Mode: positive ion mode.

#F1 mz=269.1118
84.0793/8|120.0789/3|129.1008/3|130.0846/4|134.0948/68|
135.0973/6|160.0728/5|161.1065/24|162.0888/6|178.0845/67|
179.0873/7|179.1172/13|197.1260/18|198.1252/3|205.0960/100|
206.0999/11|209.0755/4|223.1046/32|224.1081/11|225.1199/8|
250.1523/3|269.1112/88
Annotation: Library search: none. Formula: undetermined. Precursor loses CH2O2 + H2O to 205.0960. Small ions: 161.1065 C10H13N2+. Retention 2.4 min.

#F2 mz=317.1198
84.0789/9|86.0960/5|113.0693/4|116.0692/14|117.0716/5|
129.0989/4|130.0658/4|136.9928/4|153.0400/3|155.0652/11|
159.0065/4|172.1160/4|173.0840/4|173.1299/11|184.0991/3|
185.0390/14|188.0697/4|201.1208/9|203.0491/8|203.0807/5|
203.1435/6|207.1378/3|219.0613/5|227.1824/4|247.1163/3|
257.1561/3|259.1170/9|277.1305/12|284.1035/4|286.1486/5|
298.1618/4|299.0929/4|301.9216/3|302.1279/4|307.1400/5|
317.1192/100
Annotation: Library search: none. Formula: undetermined. Small ions: 86.0960 C5H12N+. Commonly read as 86.0960 (leucine or isoleucine immonium), though other structures fit. Retention 2.4 min.

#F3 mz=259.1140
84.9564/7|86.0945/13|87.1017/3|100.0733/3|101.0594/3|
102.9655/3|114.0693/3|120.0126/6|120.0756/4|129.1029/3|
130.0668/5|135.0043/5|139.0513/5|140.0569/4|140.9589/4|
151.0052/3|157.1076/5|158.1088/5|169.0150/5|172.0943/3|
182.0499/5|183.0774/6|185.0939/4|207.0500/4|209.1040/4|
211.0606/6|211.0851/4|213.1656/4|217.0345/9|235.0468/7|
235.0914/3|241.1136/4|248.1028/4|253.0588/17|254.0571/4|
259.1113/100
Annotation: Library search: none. Formula: undetermined. Small ions: 157.1076 C6H13N4O+. Retention 2.4 min.

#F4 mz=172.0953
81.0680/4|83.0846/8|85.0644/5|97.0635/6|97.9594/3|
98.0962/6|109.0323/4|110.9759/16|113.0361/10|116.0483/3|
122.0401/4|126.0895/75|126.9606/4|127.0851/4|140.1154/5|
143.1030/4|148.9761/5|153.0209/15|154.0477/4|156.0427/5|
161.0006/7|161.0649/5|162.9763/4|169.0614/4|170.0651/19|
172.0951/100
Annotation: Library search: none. Formula: undetermined. Precursor loses CH2O2 to 126.0895. Small ions: 98.0962 C6H12N+, 83.0846 C6H11+. Retention 2.4 min.

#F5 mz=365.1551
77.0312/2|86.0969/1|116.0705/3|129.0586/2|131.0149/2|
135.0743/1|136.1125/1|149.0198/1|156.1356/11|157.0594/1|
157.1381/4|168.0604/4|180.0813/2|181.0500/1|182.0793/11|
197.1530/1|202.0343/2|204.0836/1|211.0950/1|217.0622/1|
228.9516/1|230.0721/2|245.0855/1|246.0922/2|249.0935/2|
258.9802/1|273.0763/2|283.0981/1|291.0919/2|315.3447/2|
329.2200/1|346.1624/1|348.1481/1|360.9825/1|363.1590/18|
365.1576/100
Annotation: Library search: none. Formula: undetermined. Small ions: 136.1125 C9H14N+, 116.0705 C5H10NO2+, 86.0969 C5H12N+. Retention 2.4 min.

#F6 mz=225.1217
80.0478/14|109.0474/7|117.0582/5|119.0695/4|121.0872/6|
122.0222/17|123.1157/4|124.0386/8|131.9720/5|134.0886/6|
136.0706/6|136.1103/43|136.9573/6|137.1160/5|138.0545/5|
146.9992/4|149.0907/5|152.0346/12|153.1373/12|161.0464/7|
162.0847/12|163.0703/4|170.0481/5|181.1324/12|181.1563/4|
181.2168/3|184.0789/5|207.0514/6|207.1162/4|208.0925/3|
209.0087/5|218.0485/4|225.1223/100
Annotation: Ion formula C11H17N2O3+; adduct and structure open. A better scan would help confirm this. Retention 2.5 min.

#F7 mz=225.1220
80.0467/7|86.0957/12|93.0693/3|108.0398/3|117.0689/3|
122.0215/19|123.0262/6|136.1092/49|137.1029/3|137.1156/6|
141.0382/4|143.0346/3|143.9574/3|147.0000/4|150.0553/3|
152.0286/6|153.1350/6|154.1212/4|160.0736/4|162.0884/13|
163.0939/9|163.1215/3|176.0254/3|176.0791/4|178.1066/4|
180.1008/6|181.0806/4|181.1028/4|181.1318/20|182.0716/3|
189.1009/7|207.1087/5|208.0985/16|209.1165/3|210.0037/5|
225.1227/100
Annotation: Ion formula C11H17N2O3+; adduct and structure open. A better scan would help confirm this. Retention 2.5 min.

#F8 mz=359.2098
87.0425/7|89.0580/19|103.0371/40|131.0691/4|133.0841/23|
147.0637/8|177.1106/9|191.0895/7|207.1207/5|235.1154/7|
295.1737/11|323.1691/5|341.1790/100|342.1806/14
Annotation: Probably not a sample metabolite as such: magnesium adduct ion, MgC17H35O4S+. Retention 2.5 min.

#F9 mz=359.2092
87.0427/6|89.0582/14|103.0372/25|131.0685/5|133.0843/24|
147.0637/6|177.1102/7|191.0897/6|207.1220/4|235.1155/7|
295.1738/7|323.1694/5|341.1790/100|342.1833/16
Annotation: Probably not a sample metabolite as such: magnesium adduct ion, MgC17H35O4S+. Retention 2.5 min.

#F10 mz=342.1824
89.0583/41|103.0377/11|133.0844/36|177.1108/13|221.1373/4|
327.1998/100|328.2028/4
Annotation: Probably not a sample metabolite as such: magnesium adduct ion, MgC18H28N3S+. Retention 2.5 min.

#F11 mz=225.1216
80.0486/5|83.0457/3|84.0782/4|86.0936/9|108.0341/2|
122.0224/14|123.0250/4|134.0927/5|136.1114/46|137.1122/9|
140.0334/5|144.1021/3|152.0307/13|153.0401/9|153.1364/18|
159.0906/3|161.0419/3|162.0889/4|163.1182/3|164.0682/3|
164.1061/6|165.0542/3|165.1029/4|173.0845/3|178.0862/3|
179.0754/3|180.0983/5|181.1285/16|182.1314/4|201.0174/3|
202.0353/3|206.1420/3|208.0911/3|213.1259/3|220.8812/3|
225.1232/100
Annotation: Best ion formula, uncertain: C11H17N2O3+. A better scan would help confirm this. Retention 2.5 min.
Peaks: 80.0486 C5H6N+ (C6H11NO3 lost) | 122.0224 C6H4NO2+ (C5H13NO lost) | 136.1114 C9H14N+ (C2H3NO3 lost) | 140.0334 C6H6NO3+ (C5H11N lost) | 144.1021 C7H14NO2+ (C4H3NO lost) | 159.0906 C10H11N2+ (CH6O3 lost) | 164.1061 C10H14NO+ (CH3NO2 lost) | 165.0542 C9H9O3+ (C2H8N2 lost) | 165.1029 C9H13N2O+ (C2H4O2 lost) | 178.0862 C10H12NO2+ (CH5NO lost) | 225.1232 precursor

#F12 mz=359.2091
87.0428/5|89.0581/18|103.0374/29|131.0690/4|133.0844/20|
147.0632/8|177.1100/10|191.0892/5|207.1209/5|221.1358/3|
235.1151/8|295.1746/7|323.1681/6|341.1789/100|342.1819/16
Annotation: Probably not a sample metabolite as such: magnesium adduct ion, MgC17H35O4S+. Retention 2.5 min.

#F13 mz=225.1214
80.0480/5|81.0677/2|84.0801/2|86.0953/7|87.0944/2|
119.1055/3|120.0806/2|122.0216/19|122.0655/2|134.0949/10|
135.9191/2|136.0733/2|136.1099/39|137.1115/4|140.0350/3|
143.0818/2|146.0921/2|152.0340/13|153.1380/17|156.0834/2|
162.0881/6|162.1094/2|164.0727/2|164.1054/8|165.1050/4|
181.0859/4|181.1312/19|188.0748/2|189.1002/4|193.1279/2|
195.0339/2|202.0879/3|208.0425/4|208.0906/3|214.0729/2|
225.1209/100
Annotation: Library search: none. Formula: undetermined. Precursor loses 2 H2O to 189.1002, CO2 to 181.1312. Small ions: 153.1380 C9H17N2+, 119.1055 C6H15O2+, 86.0953 C5H12N+. Commonly read as 86.0953 (leucine or isoleucine immonium), though other structures fit. Retention 2.5 min.

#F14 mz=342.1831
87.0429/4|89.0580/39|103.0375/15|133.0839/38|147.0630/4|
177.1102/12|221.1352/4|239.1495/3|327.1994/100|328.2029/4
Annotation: Probably not a sample metabolite as such: magnesium adduct ion, MgC18H28N3S+. Retention 2.5 min.

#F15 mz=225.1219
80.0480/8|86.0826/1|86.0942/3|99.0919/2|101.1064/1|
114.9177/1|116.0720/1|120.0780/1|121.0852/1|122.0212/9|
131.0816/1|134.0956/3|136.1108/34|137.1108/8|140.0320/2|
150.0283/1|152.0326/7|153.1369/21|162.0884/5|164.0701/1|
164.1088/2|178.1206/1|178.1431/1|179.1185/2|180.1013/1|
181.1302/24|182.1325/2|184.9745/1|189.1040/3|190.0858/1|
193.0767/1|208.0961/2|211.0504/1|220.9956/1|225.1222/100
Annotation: Best ion formula, uncertain: C11H17N2O3+. A better scan would help confirm this. Retention 2.5 min.

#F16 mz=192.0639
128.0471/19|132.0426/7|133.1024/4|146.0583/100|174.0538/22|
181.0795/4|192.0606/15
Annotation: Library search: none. Formula candidates: C8H11NNaO3+ 0.10. Precursor loses H2O to 174.0538, CH2O2 to 146.0583, CH2O2 + H2O to 128.0471. Retention 2.6 min.

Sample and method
Species: Homo sapiens
Instrument: maXis
Study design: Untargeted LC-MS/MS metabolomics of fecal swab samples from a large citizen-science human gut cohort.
Clinical group: unhealthy (not otherwise specified)
Extract: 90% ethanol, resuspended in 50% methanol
Material: feces
Dataset: AmericanGut3K dataset
Keywords: Fecal
